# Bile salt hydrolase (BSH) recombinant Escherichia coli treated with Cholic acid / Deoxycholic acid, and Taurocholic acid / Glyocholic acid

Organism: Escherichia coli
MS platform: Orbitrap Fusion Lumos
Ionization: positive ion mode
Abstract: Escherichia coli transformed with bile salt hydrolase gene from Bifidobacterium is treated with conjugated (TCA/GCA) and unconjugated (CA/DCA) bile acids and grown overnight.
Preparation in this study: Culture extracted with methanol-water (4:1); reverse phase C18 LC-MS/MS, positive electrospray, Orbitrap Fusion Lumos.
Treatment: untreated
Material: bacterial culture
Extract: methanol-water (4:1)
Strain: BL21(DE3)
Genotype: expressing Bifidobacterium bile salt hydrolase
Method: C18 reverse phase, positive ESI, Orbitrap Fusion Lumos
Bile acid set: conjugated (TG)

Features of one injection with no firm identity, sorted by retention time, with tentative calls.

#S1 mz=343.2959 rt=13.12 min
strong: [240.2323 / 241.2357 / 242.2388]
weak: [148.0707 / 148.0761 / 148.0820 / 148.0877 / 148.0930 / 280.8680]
Ion formula C19H39N2O3+; adduct and structure open. Much of the strong signal is not assigned to this ion.

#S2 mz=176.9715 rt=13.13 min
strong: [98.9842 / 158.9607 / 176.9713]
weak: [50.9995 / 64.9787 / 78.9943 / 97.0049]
Tentatively Medronic acid, O=P(O)(O)CP(=O)(O)O (CH6O6P2, [M+H]+). (p = 0.65).
Candidates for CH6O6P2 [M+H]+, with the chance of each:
  Medronic acid, O=P(O)(O)CP(=O)(O)O (0.65)
  not listed (0.35)
Peaks:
  176.9713: CH7O6P2+ precursor
  158.9607: CH5O5P2+ loss of H2O
  97.0049: CH6O3P+ loss of HPO3

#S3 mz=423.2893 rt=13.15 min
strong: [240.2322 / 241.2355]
Ion formula C20H43N2O5S+; adduct and structure open.

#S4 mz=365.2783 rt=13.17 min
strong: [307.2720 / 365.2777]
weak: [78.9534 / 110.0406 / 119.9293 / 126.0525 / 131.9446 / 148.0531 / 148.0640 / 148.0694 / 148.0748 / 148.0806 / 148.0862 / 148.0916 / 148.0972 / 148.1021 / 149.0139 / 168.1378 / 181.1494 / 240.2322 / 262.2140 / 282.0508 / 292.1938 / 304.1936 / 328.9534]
[M+Na]+ of C19H38N2O3; a weak lead is Lauramidopropyl betaine, CCCCCCCCCCCC(=O)NCCC[N+](C)(C)CC(=O)[O-] or something close to it. (p = 0.70).
Candidates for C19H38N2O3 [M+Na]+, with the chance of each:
  Lauramidopropyl betaine, CCCCCCCCCCCC(=O)NCCC[N+](C)(C)CC(=O)[O-] (0.70)
  not listed (0.30)
Peaks:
  365.2777: C19H38N2NaO3+ precursor
  307.2720: C17H36N2NaO+ loss of C2H2O2
  262.2140: C15H29NNaO+ loss of C4H9NO2
  240.2322: C15H30NO+ loss of C4H8NNaO2
  168.1378: C10H18NO+ loss of C9H20NNaO2
  126.0525: C4H9NNaO2+

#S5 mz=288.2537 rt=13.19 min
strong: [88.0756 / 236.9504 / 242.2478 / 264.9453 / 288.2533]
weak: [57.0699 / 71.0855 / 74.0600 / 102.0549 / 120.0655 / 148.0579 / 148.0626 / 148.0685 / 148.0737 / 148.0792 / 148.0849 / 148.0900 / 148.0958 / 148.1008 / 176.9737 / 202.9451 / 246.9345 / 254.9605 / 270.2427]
Ion formula C16H34NO3+; adduct and structure open. (p = 0.99).
Peaks:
  288.2533: C16H34NO3+ precursor
  270.2427: C16H32NO2+ loss of H2O
  242.2478: C15H32NO+ loss of CH2O2
  120.0655: C4H10NO3+ loss of C12H24
  102.0549: C4H8NO2+ loss of C12H26O
  88.0756: C4H10NO+
  74.0600: C3H8NO+
  71.0855: C5H11+
  57.0699: C4H9+

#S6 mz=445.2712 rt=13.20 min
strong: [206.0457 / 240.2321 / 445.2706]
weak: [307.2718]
Likely CCCCCCCCCCCC(=O)NCCC[N+](C)(C)CC(O)CS(=O)(=O)[O-] or a close isomer (C20H42N2O5S, [M+Na]+). (p = 0.78).
Candidates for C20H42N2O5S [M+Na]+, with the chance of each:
  CCCCCCCCCCCC(=O)NCCC[N+](C)(C)CC(O)CS(=O)(=O)[O-] (0.78)
  not listed (0.22)
Peaks:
  445.2706: C20H42N2NaO5S+ precursor
  307.2718: C17H36N2NaO+ loss of C3H6O4S
  240.2321: C15H30NO+
  206.0457: C5H13NNaO4S+

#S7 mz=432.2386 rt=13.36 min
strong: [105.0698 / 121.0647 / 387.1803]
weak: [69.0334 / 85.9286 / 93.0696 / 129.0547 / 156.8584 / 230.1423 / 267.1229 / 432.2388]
Ion formula probably C24H34NO6+. (p = 0.85).
Peaks:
  432.2388: C24H34NO6+ precursor
  387.1803: C22H27O6+ loss of C2H7N
  267.1229: C14H19O5+ loss of C10H15NO
  129.0547: C6H9O3+
  121.0647: C8H9O+
  105.0698: C8H9+
  93.0696: C7H9+
  69.0334: C4H5O+

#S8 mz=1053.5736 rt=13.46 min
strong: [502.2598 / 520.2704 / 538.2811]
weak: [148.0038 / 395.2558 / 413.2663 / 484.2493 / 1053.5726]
Ion formula C52H90N2NaO14S2+; adduct and structure open. Much of the strong signal is not assigned to this ion.

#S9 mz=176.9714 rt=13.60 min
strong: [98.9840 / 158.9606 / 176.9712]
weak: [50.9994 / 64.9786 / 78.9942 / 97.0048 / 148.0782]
Tentatively Medronic acid, O=P(O)(O)CP(=O)(O)O (CH6O6P2, [M+H]+). (p = 0.64).
Candidates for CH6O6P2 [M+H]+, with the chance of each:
  Medronic acid, O=P(O)(O)CP(=O)(O)O (0.64)
  not listed (0.36)
Peaks:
  176.9712: CH7O6P2+ precursor
  158.9606: CH5O5P2+ loss of H2O
  97.0048: CH6O3P+ loss of HPO3

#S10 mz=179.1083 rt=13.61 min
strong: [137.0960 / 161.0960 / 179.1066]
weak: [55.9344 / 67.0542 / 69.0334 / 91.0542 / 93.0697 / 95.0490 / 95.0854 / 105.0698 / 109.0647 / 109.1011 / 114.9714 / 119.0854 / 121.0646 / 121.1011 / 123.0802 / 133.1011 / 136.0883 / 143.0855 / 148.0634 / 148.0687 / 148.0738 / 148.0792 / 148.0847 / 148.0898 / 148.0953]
C11H15O2+; most likely C11H14O2 as [M+H]+. No structure assigned. (p = 0.84).
Peaks:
  179.1066: C11H15O2+ precursor
  161.0960: C11H13O+ loss of H2O
  143.0855: C11H11+ loss of 2 H2O
  137.0960: C9H13O+ loss of C2H2O
  133.1011: C10H13+ loss of CH2O2
  123.0802: C8H11O+ loss of C3H4O
  121.1011: C9H13+ loss of C2H2O2
  121.0646: C8H9O+ loss of C3H6O
  119.0854: C9H11+ loss of C2H4O2
  109.1011: C8H13+ loss of C3H2O2
  109.0647: C7H9O+ loss of C4H6O
  105.0698: C8H9+ loss of C3H6O2
  95.0854: C7H11+ loss of C4H4O2
  95.0490: C6H7O+ loss of C5H8O
  93.0697: C7H9+ loss of C4H6O2
  91.0542: C7H7+ loss of C4H8O2
  69.0334: C4H5O+ loss of C7H10O
  67.0542: C5H7+ loss of C6H8O2

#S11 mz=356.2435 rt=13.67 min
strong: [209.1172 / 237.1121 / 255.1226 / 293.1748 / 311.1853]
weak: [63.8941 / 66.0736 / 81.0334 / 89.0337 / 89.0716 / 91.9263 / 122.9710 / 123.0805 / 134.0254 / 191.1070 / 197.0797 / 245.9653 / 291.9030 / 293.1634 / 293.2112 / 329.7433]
C19H34NO5+; most likely C19H30O5 as [M+NH4]+. No structure assigned. (p = 0.85).
Peaks:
  311.1853: C17H27O5+ loss of C2H7N
  293.2112: C18H29O3+ loss of CH5NO2
  293.1748: C17H25O4+ loss of C2H9NO
  255.1226: C13H19O5+ loss of C6H15N
  209.1172: C12H17O3+ loss of C7H17NO2
  197.0797: C10H13O4+ loss of C9H21NO
  191.1070: C12H15O2+ loss of C7H19NO3
  123.0805: C8H11O+
  81.0334: C5H5O+

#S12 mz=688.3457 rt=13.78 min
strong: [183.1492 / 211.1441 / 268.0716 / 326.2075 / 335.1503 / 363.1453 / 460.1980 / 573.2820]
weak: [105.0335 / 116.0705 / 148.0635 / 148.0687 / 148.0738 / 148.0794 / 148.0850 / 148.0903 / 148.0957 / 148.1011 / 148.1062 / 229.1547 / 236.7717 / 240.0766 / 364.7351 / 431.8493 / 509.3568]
Ion formula probably C36H46N7O7+. (p = 0.69).
Peaks:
  573.2820: C31H37N6O5+ loss of C5H9NO2
  460.1980: C25H26N5O4+
  363.1453: C20H19N4O3+
  335.1503: C19H19N4O2+
  326.2075: C16H28N3O4+
  268.0716: C14H10N3O3+
  240.0766: C13H10N3O2+
  229.1547: C11H21N2O3+
  211.1441: C11H19N2O2+
  183.1492: C10H19N2O+
  116.0705: C5H10NO2+
  105.0335: C7H5O+

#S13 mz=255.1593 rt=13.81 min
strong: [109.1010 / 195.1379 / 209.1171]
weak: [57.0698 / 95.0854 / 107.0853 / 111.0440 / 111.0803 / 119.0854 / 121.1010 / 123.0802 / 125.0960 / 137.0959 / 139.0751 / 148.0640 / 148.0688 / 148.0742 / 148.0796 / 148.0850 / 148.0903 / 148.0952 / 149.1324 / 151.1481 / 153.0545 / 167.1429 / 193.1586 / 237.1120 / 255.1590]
C14H23O4+; most likely C14H22O4 as [M+H]+. No structure assigned. (p = 0.86).
Peaks:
  255.1590: C14H23O4+ precursor
  209.1171: C12H17O3+ loss of C2H6O
  195.1379: C12H19O2+ loss of C2H4O2
  193.1586: C13H21O+ loss of CH2O3
  167.1429: C11H19O+ loss of C3H4O3
  153.0545: C8H9O3+ loss of C6H14O
  151.1481: C11H19+ loss of C3H4O4
  149.1324: C11H17+ loss of C3H6O4
  139.0751: C8H11O2+ loss of C6H12O2
  137.0959: C9H13O+ loss of C5H10O3
  125.0960: C8H13O+ loss of C6H10O3
  123.0802: C8H11O+ loss of C6H12O3
  121.1010: C9H13+ loss of C5H10O4
  119.0854: C9H11+ loss of C5H12O4
  111.0803: C7H11O+ loss of C7H12O3
  111.0440: C6H7O2+ loss of C8H16O2
  109.1010: C8H13+ loss of C6H10O4
  107.0853: C8H11+ loss of C6H12O4
  95.0854: C7H11+ loss of C7H12O4
  57.0698: C4H9+ loss of C10H14O4

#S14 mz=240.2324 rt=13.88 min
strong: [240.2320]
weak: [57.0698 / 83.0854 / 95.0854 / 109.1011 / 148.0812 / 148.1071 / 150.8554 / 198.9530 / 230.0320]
Ion formula probably C15H30NO+. Possibly formed in the source.

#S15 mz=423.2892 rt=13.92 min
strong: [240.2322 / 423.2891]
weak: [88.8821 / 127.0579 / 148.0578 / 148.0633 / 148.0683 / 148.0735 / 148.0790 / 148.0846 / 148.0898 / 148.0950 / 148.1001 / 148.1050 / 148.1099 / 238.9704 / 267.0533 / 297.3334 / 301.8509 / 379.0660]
Likely CCCCCCCCCCCC(=O)NCCC[N+](C)(C)CC(O)CS(=O)(=O)[O-] or a close isomer (C20H42N2O5S, [M+H]+). (p = 0.75).
Candidates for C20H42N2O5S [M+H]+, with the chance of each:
  CCCCCCCCCCCC(=O)NCCC[N+](C)(C)CC(O)CS(=O)(=O)[O-] (0.75)
  not listed (0.25)
Peaks:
  423.2891: C20H43N2O5S+ precursor
  240.2322: C15H30NO+ loss of C5H13NO4S
  127.0579: C7H11S+
